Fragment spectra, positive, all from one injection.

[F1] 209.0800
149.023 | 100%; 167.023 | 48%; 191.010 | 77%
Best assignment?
Ion C11H13O4+, likely [M+H]+ of C11H12O4; structure open. Some main peaks are unassigned, so the spectrum may be mixed. RT 12.4 min.

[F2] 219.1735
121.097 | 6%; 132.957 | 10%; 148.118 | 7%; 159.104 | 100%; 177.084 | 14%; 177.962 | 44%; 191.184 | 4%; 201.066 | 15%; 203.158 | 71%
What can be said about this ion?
Tentative composition C15H23O+. A better scan would help confirm this. Some main peaks are unassigned, so the spectrum may be mixed. RT 14.3 min.

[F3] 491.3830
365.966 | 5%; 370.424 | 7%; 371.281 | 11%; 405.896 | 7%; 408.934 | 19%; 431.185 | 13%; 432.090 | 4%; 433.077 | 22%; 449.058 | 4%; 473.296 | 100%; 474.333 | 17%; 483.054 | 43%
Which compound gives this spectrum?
Tentative composition C29H51N2O4+. A better scan would help confirm this. Some main peaks are unassigned, so the spectrum may be mixed. RT 14.5 min.

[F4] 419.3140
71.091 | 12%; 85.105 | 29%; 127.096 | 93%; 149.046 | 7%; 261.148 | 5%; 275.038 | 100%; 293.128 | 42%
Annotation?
Composition C26H43O4+; not identified further. A better scan would help confirm this. Some main peaks are unassigned, so the spectrum may be mixed. RT 13.0 min.

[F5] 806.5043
152.006 | 5% C3H3N3NaO3+; 219.174 | 4% C15H23O+; 241.156 | 4% C15H22NaO+; 370.173 | 22% C18H25N3NaO4+; 588.340 | 16%; 806.507 | 100% precursor
Best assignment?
[M+Na]+ of C48H69N3O6; a weak lead is CC(C)Cc1cc(Cn2c(=O)n(Cc3cc(CC(C)C)c(O)c(C(C)(C)C)c3)c(=O)n(Cc3cc(CC(C)C)c(O)c(C(C)(C)C)c3)c2=O)cc(C(C)(C)C)c1O or something close to it. Likely class: Benzene and substituted derivatives. (p = 0.51). RT 14.1 min.
Candidates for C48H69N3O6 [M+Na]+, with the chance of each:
- Irganox 3114, CC(C)(C)c1cc(Cn2c(=O)n(Cc3cc(C(C)(C)C)c(O)c(C(C)(C)C)c3)c(=O)n(Cc3cc(C(C)(C)C)c(O)c(C(C)(C)C)c3)c2=O)cc(C(C)(C)C)c1O 0.30
- CC(C)Cc1cc(Cn2c(=O)n(Cc3cc(CC(C)C)c(O)c(C(C)(C)C)c3)c(=O)n(Cc3cc(CC(C)C)c(O)c(C(C)(C)C)c3)c2=O)cc(C(C)(C)C)c1O 0.03
- other 0.67

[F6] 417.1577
117.010 | 4%; 147.020 | 5% C5H8O3P+; 147.117 | 10% C11H15+; 165.031 | 4%; 189.164 | 2% C14H21+; 210.991 | 2% C5H9O5P2+; 215.083 | 1% C10H16O3P+; 215.143 | 2% C15H19O+; 223.052 | 3% C11H12O3P+; 229.002 | 16% C5H11O6P2+; 279.114 | 3% C15H20O3P+; 305.033 | 5% C11H15O6P2+; 361.096 | 11% C15H23O6P2+ (loss of C4H8); 417.158 | 100% precursor
Annotation?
Ion C19H31O6P2+, likely [M+H]+ of C19H30O6P2; structure open. (p = 0.81). RT 12.6 min.
Candidates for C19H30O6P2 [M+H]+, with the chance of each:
- CC(C)(C)c1ccc(OP2OCC3(COP(O)OC3)CO2)c(C(C)(C)C)c1 0.51
- other 0.49

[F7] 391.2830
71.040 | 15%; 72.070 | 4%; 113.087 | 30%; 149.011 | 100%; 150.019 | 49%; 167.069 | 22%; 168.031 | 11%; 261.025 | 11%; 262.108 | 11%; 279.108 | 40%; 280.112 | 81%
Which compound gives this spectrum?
Tentative composition C24H39O4+. A better scan would help confirm this. Some main peaks are unassigned, so the spectrum may be mixed. RT 13.5 min.

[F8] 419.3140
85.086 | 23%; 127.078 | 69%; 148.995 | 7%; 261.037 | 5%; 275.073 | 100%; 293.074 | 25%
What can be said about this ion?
Tentative composition C26H43O4+. A better scan would help confirm this. Some main peaks are unassigned, so the spectrum may be mixed. RT 13.4 min.

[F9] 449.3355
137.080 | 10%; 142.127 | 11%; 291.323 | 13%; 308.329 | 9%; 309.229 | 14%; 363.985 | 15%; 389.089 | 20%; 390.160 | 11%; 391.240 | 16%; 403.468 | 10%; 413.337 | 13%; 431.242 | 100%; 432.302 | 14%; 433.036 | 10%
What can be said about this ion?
Tentative composition C26H45N2O4+. RT 13.7 min.

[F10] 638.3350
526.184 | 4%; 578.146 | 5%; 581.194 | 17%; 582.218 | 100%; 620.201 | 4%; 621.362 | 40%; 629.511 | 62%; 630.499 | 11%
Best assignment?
Tentative composition C33H54NO7P2+. This ion alone may not settle the call. Some main peaks are unassigned, so the spectrum may be mixed. RT 12.3 min.

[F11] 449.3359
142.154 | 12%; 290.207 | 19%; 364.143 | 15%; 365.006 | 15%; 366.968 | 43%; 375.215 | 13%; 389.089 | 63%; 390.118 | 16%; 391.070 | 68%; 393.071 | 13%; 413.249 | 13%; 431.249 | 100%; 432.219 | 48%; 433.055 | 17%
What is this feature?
Tentative composition C26H45N2O4+. A better scan would help confirm this. Some main peaks are unassigned, so the spectrum may be mixed. RT 12.3 min.

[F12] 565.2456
159.080 | 8% C11H11O+; 193.041 | 5%; 215.143 | 26% C15H19O+; 223.052 | 65% C11H12O3P+; 241.062 | 6% C11H14O4P+; 271.205 | 31% C19H27O+; 279.114 | 57% C15H20O3P+; 297.124 | 9% C15H22O4P+; 335.176 | 16% C19H28O3P+; 377.091 | 8% C15H23O7P2+; 397.060 | 11% C17H19O7P2+; 453.122 | 58% C21H27O7P2+; 509.185 | 100% C25H35O7P2+ (loss of C4H8); 565.247 | 23% precursor
Annotation?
Tentative composition C29H43O7P2+. (p = 0.58). RT 12.0 min.

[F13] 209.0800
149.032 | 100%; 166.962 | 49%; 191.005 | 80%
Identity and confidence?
Tentative composition C11H13O4+. Some main peaks are unassigned, so the spectrum may be mixed. RT 13.1 min.

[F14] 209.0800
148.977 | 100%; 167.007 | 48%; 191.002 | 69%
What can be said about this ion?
Tentative composition C11H13O4+. A better scan would help confirm this. Some main peaks are unassigned, so the spectrum may be mixed. RT 14.1 min.

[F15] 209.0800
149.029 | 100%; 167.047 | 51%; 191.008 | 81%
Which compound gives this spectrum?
Tentative composition C11H13O4+. A better scan would help confirm this. Some main peaks are unassigned, so the spectrum may be mixed. RT 13.7 min.

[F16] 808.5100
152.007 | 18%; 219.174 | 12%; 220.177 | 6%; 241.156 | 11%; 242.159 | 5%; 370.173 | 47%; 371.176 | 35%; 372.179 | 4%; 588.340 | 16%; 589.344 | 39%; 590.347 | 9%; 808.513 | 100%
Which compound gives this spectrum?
Tentative composition C48H69N3NaO6+. The selected precursor is its M+2 isotope peak. (p = 0.52). RT 14.2 min.

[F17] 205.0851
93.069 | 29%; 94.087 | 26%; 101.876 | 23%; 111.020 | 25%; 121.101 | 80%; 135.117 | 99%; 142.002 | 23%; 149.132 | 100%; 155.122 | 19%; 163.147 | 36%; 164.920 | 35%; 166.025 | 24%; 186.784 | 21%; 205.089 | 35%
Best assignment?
Composition C12H13O3+; not identified further. A better scan would help confirm this. RT 13.8 min.

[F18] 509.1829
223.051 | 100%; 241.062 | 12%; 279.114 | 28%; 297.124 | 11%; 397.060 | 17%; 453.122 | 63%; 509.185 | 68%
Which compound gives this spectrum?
Reads as metal adduct ion. (p = 0.66). RT 12.0 min.

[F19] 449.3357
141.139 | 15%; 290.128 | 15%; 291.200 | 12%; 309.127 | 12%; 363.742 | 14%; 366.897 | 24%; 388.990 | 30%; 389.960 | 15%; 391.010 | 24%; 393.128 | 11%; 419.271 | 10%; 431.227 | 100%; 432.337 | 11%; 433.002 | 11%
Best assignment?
Tentative composition C26H45N2O4+. A better scan would help confirm this. Some main peaks are unassigned, so the spectrum may be mixed. RT 13.0 min.

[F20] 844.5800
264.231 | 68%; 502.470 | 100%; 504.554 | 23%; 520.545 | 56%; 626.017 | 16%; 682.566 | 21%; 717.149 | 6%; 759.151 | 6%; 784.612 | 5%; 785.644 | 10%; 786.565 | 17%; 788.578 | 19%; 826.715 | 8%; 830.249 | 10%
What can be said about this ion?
Tentative composition C49H83NO8P+. A better scan would help confirm this. RT 14.1 min.

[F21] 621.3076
241.237 | 7%; 271.219 | 12%; 279.107 | 5%; 335.181 | 16%; 433.177 | 5%; 509.205 | 36%; 565.246 | 100% C29H43O7P2+ (loss of C4H8)
Best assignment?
Ion C33H51O7P2+, likely [M+H]+ of C33H50O7P2; structure open. Likely class: Benzene and substituted derivatives. A better scan would help confirm this. (p = 0.89). RT 12.1 min.
Candidates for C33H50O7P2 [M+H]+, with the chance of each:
- CC(C)(C)c1ccc(OP2OCC3(CO2)COP(=O)(Oc2ccc(C(C)(C)C)cc2C(C)(C)C)OC3)c(C(C)(C)C)c1 0.29
- CC(C)(C)c1ccc(OP2(=O)OCC3(CO2)COP(=O)(c2ccc(C(C)(C)C)cc2C(C)(C)C)OC3)c(C(C)(C)C)c1 (in silico) 0.03
- other 0.68

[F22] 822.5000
325.162 | 7%; 368.147 | 23% C21H22NO5+; 382.173 | 9% C19H25N3NaO4+; 386.153 | 15% C28H20NO+; 586.361 | 100%; 588.362 | 5%; 604.351 | 48%; 765.492 | 6%; 766.515 | 34%
Which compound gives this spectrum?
Ion C48H69N3NaO7+, likely [M+Na]+ of C48H69N3O7; structure open. A better scan would help confirm this. (p = 0.83). RT 13.4 min.
Candidates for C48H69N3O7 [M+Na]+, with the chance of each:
- CC(C)(C)c1cc(Cn2c(=O)n(Cc3cc(C(C)(C)C)c(O)c(C(C)(C)C)c3)c(=O)n(Cc3cc(C(C)(C)C)c(O)c(C(C)(C)CO)c3)c2=O)cc(C(C)(C)C)c1O (in silico) 0.05
- CC(C)(C)c1cc(Cn2c(=O)n(Cc3cc(C(C)(C)C)c(O)c(C(C)(C)C)c3)c(=O)n(C(O)c3cc(C(C)(C)C)c(O)c(C(C)(C)C)c3)c2=O)cc(C(C)(C)C)c1O (in silico) 0.03
- CC(C)(C)c1cc(Cn2c(=O)n(Cc3cc(C(C)(C)C)c(O)c(C(C)(C)C)c3)c(=O)n(Cc3cc(C(C)(C)C)c(O)c(C(C)(C)C)c3O)c2=O)cc(C(C)(C)C)c1O (in silico) 0.03
- other 0.89

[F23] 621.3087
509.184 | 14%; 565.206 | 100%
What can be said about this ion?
Composition C33H51O7P2+; not identified further. A better scan would help confirm this. Some main peaks are unassigned, so the spectrum may be mixed. RT 12.9 min.

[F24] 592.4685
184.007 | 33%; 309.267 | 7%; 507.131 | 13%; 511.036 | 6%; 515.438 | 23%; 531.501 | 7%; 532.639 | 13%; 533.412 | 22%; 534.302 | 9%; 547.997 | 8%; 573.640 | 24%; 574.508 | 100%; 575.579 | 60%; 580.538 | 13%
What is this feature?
Composition C32H67NO6P+; not identified further. A better scan would help confirm this. Some main peaks are unassigned, so the spectrum may be mixed. RT 14.5 min.

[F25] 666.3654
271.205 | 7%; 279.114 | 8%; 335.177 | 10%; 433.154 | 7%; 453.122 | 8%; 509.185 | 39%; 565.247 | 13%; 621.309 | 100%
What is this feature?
Neutral losses: C2H7N to 621.309. Tentative formulas, best first: C35H58NO7P2+ 0.44. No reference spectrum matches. RT 12.2 min.

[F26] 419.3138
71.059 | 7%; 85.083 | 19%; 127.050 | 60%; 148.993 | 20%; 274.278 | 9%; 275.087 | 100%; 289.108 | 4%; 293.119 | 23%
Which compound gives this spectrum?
Composition C26H43O4+; not identified further. A better scan would help confirm this. Some main peaks are unassigned, so the spectrum may be mixed. RT 13.9 min.

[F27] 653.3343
117.010 | 66%; 189.031 | 32% C7H10O4P+; 211.052 | 18% C10H12O3P+; 241.062 | 29% C11H14O4P+; 245.094 | 61% C11H18O4P+; 323.177 | 26% C18H28O3P+; 353.187 | 74% C19H30O4P+; 361.096 | 19% C15H23O6P2+; 383.198 | 44% C20H32O5P+; 391.107 | 63% C16H25O7P2+; 401.208 | 21%; 417.158 | 25% C19H31O6P2+; 447.169 | 100% C20H33O7P2+; 653.337 | 38% precursor
Best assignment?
Tentative composition C34H55O8P2+. (p = 0.57). RT 12.0 min.

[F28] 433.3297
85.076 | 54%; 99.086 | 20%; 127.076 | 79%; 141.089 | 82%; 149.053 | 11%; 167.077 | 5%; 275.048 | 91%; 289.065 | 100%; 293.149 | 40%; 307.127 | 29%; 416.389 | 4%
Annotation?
Tentative composition C27H45O4+. A better scan would help confirm this. Some main peaks are unassigned, so the spectrum may be mixed. RT 14.2 min.

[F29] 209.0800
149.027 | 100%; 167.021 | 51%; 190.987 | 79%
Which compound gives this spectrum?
Tentative composition C11H13O4+. Some main peaks are unassigned, so the spectrum may be mixed. RT 12.8 min.

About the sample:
Organism: Homo sapiens
Acquired on: LTQ Velos ETD
Run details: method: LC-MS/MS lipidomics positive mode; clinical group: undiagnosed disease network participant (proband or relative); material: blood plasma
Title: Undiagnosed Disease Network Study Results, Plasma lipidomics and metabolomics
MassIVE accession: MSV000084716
